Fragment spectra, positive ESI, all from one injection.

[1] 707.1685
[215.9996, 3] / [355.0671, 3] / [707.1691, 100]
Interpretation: Reads as siloxane background ion. This scan alone may not settle the call. Confidence 0.93. Eluted at 10.0 min.

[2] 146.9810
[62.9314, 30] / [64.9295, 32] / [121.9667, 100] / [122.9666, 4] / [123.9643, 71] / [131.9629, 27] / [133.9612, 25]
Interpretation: Reads as inorganic or metal-containing ion. Confidence 0.80. Eluted at 13.1 min.

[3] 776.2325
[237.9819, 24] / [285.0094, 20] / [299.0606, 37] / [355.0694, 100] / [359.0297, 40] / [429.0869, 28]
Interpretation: Reads as siloxane background ion. Confidence 0.95. Eluted at 10.5 min.

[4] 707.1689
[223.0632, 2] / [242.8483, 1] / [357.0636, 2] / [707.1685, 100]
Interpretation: Reads as siloxane background ion. This scan alone may not settle the call. Confidence 0.93. Eluted at 10.0 min.

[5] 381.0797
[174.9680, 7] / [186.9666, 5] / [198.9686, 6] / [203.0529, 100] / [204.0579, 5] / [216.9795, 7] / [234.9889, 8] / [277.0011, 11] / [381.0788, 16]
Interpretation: Ion formula probably C15H18NaO10+. This scan alone may not settle the call. Confidence 0.70. Eluted at 0.2 min.
Peaks:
  m/z 203.0529 C6H12NaO6+
  m/z 381.0788 precursor

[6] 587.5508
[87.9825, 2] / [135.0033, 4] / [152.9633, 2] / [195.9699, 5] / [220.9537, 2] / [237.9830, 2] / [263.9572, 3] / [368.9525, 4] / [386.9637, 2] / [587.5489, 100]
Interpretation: Ion formula C36H72N2NaO2+; adduct and structure open. Another ion of the same compound would help confirm this. Eluted at 13.0 min.

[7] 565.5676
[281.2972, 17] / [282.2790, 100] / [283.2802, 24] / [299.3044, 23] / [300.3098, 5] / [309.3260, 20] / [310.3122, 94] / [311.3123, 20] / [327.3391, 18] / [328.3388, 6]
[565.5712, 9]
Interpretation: Ion formula probably C36H73N2O2+. The call may need more than this one scan. Eluted at 10.1 min.

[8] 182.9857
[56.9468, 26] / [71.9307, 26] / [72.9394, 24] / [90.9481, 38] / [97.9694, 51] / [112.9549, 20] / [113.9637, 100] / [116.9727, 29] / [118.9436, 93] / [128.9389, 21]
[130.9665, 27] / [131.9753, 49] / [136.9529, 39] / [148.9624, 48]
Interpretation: Reads as inorganic or metal-containing ion. Confidence 0.80. Eluted at 13.3 min.

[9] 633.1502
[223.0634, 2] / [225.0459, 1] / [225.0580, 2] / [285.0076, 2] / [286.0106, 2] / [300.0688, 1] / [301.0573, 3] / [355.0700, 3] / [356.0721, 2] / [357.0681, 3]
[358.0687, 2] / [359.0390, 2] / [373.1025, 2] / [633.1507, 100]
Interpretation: Reads as siloxane background ion. Confidence 0.95. Eluted at 9.5 min.

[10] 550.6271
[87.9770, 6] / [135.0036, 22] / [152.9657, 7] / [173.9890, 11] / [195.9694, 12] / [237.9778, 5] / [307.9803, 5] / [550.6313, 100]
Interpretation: Reads as inorganic or metal-containing ion. Confidence 0.65. Eluted at 12.4 min.

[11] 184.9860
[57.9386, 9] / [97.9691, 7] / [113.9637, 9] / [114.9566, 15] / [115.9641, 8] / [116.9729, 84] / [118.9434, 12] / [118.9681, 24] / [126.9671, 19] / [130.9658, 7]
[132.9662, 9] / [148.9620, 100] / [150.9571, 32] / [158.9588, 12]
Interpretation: Reads as inorganic or metal-containing ion. Confidence 0.80. Eluted at 13.2 min.

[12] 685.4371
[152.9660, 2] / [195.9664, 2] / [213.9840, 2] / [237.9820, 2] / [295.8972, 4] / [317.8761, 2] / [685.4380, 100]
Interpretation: Ion formula C42H63NaO4P+; adduct and structure open. Another ion of the same compound would help confirm this. Eluted at 11.7 min.

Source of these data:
Instrument: maXis
Study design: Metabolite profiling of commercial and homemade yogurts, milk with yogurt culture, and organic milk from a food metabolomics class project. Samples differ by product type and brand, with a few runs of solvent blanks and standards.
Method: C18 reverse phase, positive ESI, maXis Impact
Run type: blank
Title: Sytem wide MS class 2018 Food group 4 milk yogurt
Tags: yogurt, milk, food, GFOP
